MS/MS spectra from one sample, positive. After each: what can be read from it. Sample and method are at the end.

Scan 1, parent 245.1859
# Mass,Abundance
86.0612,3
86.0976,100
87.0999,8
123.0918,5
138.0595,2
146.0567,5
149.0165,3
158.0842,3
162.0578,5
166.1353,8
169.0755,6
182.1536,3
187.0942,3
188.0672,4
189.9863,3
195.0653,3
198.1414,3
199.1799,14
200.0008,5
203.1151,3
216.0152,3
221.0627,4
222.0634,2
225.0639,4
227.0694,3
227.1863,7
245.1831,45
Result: Ion C12H25N2O3+, likely [M+H]+ of C12H24N2O3; structure open. RT = 144 s

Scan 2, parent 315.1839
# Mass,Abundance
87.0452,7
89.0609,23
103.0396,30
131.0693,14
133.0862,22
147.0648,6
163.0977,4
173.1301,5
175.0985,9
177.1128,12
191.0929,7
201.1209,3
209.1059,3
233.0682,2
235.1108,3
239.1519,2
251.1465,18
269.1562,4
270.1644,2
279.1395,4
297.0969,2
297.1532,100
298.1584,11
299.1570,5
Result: Probably not a sample metabolite as such: magnesium adduct ion, MgC15H31O3S+. Estimated probability 0.50. RT = 142 s

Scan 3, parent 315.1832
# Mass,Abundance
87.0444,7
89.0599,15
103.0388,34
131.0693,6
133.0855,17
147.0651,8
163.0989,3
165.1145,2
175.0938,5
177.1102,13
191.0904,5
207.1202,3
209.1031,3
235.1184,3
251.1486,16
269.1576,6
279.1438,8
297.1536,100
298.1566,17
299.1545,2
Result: Probably not a sample metabolite as such: magnesium adduct ion, MgC15H31O3S+. Estimated probability 0.50. RT = 141 s

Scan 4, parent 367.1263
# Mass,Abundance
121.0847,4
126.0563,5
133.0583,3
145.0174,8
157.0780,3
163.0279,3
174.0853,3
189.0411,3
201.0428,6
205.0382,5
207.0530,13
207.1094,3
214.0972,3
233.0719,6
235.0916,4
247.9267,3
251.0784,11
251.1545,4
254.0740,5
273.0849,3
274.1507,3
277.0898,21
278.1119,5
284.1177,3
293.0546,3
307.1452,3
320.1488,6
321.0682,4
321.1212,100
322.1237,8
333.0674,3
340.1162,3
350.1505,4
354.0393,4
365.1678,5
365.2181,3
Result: Ion formula probably C20H19N2O5+. A better scan would help confirm this. Estimated probability 0.79. RT = 140 s.
Annotated peaks: 321.1212 C19H17N2O3+ (CH2O2 lost); 251.1545 C17H19N2+ (C3O5 lost); 251.0784 C12H13NO5+•; 233.0719 C15H9N2O+ (C5H10O4 lost); 207.0530 C10H9NO4+•

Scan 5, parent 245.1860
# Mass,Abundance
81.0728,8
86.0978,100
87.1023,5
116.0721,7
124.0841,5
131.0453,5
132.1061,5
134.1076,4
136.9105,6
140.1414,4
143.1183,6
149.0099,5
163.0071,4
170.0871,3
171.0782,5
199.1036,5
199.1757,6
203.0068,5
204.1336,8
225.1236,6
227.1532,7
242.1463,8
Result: Composition C12H25N2O3+; not identified further. A better scan would help confirm this. RT = 146 s

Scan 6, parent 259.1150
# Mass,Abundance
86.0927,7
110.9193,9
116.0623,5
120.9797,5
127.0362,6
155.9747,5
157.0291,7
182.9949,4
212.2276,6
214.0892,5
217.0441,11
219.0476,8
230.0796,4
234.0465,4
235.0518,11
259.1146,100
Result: Composition C10H20NaO6+; not identified further. This ion alone may not settle the call. RT = 147 s

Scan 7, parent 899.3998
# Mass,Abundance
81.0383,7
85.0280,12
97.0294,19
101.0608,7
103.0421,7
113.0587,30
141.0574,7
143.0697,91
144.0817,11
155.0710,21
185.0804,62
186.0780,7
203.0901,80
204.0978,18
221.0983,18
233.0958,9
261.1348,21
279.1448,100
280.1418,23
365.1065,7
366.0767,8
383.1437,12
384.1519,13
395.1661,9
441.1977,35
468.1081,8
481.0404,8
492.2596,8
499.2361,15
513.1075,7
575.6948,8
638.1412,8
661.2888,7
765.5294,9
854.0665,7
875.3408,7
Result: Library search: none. Formula: undetermined. Fragments with one fitting formula: 155.0710 C8H11O3+, 85.0280 C4H5O2+. RT = 135 s

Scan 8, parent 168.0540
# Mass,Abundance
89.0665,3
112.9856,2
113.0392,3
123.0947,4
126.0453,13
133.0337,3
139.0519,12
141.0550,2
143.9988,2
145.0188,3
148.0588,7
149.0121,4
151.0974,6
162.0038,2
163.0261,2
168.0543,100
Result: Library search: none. Formula: undetermined. RT = 142 s

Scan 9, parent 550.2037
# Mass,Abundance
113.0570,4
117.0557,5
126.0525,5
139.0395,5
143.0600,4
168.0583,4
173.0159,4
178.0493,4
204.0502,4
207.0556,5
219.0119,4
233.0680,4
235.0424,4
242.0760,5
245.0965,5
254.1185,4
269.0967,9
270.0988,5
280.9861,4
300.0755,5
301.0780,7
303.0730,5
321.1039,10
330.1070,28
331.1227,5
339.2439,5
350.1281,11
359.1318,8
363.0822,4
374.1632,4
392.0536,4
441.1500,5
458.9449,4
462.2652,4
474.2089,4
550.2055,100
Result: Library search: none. Formula: undetermined. Fragments with one fitting formula: 143.0600 C9H7N2+, 139.0395 C7H7O3+. RT = 133 s

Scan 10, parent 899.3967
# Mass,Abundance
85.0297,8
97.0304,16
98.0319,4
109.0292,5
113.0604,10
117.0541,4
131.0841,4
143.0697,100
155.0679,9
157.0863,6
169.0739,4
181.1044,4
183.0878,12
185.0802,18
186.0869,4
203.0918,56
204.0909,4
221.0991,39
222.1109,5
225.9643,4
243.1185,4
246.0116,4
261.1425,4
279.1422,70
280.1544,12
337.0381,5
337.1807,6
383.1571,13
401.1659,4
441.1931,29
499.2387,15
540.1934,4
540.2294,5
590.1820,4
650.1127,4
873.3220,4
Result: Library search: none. Formula: undetermined. Fragments with one fitting formula: 157.0863 C8H13O3+, 113.0604 C6H9O2+. RT = 139 s

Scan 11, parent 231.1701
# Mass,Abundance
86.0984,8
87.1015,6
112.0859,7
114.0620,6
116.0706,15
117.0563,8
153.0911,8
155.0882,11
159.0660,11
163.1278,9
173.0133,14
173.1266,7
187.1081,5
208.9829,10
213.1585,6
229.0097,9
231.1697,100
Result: Ion formula probably C11H23N2O3+. RT = 132 s

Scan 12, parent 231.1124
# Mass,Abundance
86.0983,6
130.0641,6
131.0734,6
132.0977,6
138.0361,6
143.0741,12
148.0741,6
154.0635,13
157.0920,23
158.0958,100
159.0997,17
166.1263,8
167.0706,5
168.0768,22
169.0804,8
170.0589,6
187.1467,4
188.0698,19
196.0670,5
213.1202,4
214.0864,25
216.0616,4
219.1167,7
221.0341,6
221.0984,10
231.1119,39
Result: [M+H]+ of C13H14N2O2, probably Tetrahydroharman-3-carboxylic acid, CC1NC(C(=O)O)Cc2c1[nH]c1ccccc21. Likely class: Harmala alkaloids. A better scan would help confirm this. Estimated probability 0.77. RT = 145 s.
Chance of each structure for C13H14N2O2 [M+H]+: Tetrahydroharman-3-carboxylic acid, CC1NC(C(=O)O)Cc2c1[nH]c1ccccc21 77%; not listed 23%
Annotated peaks: 231.1119 precursor; 214.0864 C13H12NO2+ (NH3 lost); 188.0698 C11H10NO2+ (C2H5N lost); 170.0589 C11H8NO+ (C2H7NO lost); 158.0958 C11H12N+ (C2H3NO2 lost); 130.0641 C9H8N+ indolylmethyl (quinolinium)

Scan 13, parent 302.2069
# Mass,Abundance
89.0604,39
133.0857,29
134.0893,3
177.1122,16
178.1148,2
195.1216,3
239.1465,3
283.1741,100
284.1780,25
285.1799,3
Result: Probably not a sample metabolite as such: magnesium adduct ion, MgC16H31O2Na+. Estimated probability 0.53. RT = 139 s

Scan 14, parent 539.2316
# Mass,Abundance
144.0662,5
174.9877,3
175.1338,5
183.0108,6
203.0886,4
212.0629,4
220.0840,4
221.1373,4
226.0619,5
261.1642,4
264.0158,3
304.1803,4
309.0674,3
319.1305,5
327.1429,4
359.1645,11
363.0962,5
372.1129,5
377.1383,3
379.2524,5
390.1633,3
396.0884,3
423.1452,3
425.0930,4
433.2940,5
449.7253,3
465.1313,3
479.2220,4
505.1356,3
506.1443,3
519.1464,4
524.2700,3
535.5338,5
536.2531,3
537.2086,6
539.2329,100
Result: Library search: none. Formula: undetermined. Fragments with one fitting formula: 144.0662 C6H10NO3+. RT = 134 s

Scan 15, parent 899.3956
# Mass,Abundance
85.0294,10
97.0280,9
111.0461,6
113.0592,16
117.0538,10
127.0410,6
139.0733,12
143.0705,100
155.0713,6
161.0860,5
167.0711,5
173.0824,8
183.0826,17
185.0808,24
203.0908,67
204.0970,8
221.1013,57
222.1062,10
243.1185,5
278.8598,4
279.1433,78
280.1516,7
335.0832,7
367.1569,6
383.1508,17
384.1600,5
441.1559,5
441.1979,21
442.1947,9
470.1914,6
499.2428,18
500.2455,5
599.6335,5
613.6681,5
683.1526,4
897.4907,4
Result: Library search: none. Formula: undetermined. Fragments with one fitting formula: 143.0705 C7H11O3+, 117.0538 C5H9O3+. RT = 139 s

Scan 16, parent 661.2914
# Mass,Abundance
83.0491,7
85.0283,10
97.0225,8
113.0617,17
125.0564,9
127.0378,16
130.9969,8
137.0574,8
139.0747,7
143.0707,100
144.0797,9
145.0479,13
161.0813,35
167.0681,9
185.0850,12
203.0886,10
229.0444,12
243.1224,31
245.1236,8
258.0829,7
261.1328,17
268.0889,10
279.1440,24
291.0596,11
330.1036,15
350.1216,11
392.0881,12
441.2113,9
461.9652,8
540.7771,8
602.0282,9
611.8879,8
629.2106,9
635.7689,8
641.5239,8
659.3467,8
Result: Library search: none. Formula: undetermined. Fragments with one fitting formula: 143.0707 C7H11O3+, 85.0283 C4H5O2+. RT = 139 s

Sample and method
Organism or sample type: Homo sapiens
Acquired on: maXis
Study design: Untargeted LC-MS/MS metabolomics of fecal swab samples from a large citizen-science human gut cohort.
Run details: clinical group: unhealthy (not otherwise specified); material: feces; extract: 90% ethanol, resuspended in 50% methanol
Project: AmericanGut3K dataset
